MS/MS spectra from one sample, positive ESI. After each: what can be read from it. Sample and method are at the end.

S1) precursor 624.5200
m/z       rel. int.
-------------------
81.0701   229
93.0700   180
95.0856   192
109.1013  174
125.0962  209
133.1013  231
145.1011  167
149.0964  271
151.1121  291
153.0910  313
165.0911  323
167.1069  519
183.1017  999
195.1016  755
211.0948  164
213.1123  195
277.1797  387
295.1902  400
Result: Tentative composition C37H70NO6+. Retention time: 6.9 min.
Assigned peaks: m/z 295.1902 C17H27O4+; m/z 277.1797 C17H25O3+; m/z 213.1123 C11H17O4+; m/z 195.1016 C11H15O3+; m/z 183.1017 C10H15O3+; m/z 167.1069 C10H15O2+; m/z 165.0911 C10H13O2+; m/z 153.0910 C9H13O2+; m/z 151.1121 C10H15O+; m/z 149.0964 C10H13O+; m/z 145.1011 C11H13+; m/z 109.1013 C8H13+; m/z 95.0856 C7H11+; m/z 93.0700 C7H9+; m/z 81.0701 C6H9+

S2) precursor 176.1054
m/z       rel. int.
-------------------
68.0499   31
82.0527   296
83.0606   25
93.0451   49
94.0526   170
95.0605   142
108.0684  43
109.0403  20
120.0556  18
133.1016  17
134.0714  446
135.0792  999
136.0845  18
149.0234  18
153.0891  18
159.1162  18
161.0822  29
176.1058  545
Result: By mass alone: 134.0714 C7H8N3+. No formula scored well. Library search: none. Retention time: 7.0 min.

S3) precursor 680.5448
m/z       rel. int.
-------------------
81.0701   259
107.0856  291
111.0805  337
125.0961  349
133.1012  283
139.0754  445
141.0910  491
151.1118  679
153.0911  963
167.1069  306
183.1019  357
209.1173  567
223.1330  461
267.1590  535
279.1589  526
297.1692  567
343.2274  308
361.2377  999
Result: Formula candidates: C40H74NO7+ 0.82. The first would be C40H73NO7 as [M+H]+. Under C40H74NO7+: peaks explained: 361.2377 C22H33O4+, 343.2274 C22H31O3+, 297.1692 C16H25O5+, 279.1589 C16H23O4+, 267.1590 C15H23O4+, 223.1330 C13H19O3+, 209.1173 C12H17O3+, 183.1019 C10H15O3+, 167.1069 C10H15O2+, 153.0911 C9H13O2+, 151.1118 C10H15O+, 141.0910 C8H13O2+, 139.0754 C8H11O2+, 111.0805 C7H11O+, 107.0856 C8H11+, 81.0701 C6H9+. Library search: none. Retention time: 7.0 min.

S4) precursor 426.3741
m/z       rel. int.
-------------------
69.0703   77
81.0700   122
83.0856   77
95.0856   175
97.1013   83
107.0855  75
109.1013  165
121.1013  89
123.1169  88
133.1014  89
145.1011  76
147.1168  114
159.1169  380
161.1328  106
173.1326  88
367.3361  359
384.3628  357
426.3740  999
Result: Tentative composition C29H48NO+. Likely class: Steroids and steroid derivatives. Retention time: 6.9 min.
Assigned peaks: m/z 426.3740 C29H48NO+ precursor; m/z 384.3628 C27H46N+ (C2H2O lost); m/z 367.3361 C27H43+ (C2H5NO lost); m/z 173.1326 C13H17+; m/z 161.1328 C12H17+; m/z 159.1169 C12H15+; m/z 147.1168 C11H15+; m/z 145.1011 C11H13+; m/z 123.1169 C9H15+; m/z 109.1013 C8H13+; m/z 107.0855 C8H11+; m/z 97.1013 C7H13+; m/z 95.0856 C7H11+; m/z 83.0856 C6H11+; m/z 81.0700 C6H9+; m/z 69.0703 C5H9+
Structure candidates, most likely first: CC(=O)NC1CCC2(C)C(=CC=C3C2CCC2(C)C3CCC2C(C)CCCC(C)C)C1 as [M+H]+ (0.07); CC(=O)NC1CC2C3CCC(C(C)CCCC(C)C)C3(C)CCC2C2(C)CCC(O)CC12O as [M+H-2H2O]+ (0.04); not listed (0.89)

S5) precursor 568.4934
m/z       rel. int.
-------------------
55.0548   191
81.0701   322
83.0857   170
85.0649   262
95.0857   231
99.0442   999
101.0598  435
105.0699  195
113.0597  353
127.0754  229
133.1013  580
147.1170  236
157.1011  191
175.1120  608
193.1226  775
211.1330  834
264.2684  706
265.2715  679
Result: Formula candidates: C34H66NO5+ 0.88. The first would be C34H62O5 as [M+NH4]+. Under C34H66NO5+: fragments: 264.2684 C18H34N+, 211.1330 C12H19O3+, 193.1226 C12H17O2+, 175.1120 C12H15O+, 157.1011 C12H13+, 147.1170 C11H15+, 127.0754 C7H11O2+, 113.0597 C6H9O2+, 105.0699 C8H9+, 101.0598 C5H9O2+, 99.0442 C5H7O2+, 95.0857 C7H11+, 85.0649 C5H9O+, 83.0857 C6H11+, 81.0701 C6H9+, 55.0548 C4H7+. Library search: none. Retention time: 7.0 min.

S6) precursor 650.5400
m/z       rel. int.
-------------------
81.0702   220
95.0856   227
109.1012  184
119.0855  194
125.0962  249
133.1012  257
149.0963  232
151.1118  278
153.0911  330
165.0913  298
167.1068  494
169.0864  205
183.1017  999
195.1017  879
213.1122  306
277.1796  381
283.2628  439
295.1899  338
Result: By mass alone: 151.1118 C10H15O+, 149.0963 C10H13O+, 119.0855 C9H11+, 109.1012 C8H13+, 95.0856 C7H11+, 81.0702 C6H9+. Formula candidates: C36H76NO6S+ 0.09. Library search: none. Retention time: 7.0 min.

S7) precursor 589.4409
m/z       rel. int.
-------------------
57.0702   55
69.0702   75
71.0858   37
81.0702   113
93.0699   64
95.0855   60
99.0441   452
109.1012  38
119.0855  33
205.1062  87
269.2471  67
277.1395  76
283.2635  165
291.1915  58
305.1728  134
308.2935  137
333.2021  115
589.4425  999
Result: By mass alone: 119.0855 C9H11+, 109.1012 C8H13+, 99.0441 C5H7O2+, 95.0855 C7H11+, 93.0699 C7H9+, 81.0702 C6H9+, 71.0858 C5H11+, 69.0702 C5H9+, 57.0702 C4H9+. No formula scored well. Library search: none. Retention time: 6.9 min.

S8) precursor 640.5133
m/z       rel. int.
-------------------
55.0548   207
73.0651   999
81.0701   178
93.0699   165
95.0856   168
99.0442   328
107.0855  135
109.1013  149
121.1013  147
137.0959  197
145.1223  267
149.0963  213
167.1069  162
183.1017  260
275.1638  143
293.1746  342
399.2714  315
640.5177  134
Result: Ion C37H70NO7+, likely [M+NH4]+ of C37H66O7; structure open. This ion alone may not settle the call. Retention time: 6.9 min.
Assigned peaks: m/z 640.5177 C37H70NO7+ precursor; m/z 293.1746 C17H25O4+; m/z 275.1638 C17H23O3+; m/z 183.1017 C10H15O3+; m/z 167.1069 C10H15O2+; m/z 149.0963 C10H13O+; m/z 145.1223 C8H17O2+; m/z 137.0959 C9H13O+; m/z 109.1013 C8H13+; m/z 107.0855 C8H11+; m/z 99.0442 C5H7O2+; m/z 95.0856 C7H11+; m/z 93.0699 C7H9+; m/z 81.0701 C6H9+; m/z 73.0651 C4H9O+; m/z 55.0548 C4H7+

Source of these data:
Species: Homo sapiens
Instrument: Q Exactive
Sample metadata: extract: ethanol-water (9:1); material: oral cavity; clinical group: healthy; method: C18 positive ESI, Q Exactive
Title: Amerindians UrbanizationGradient
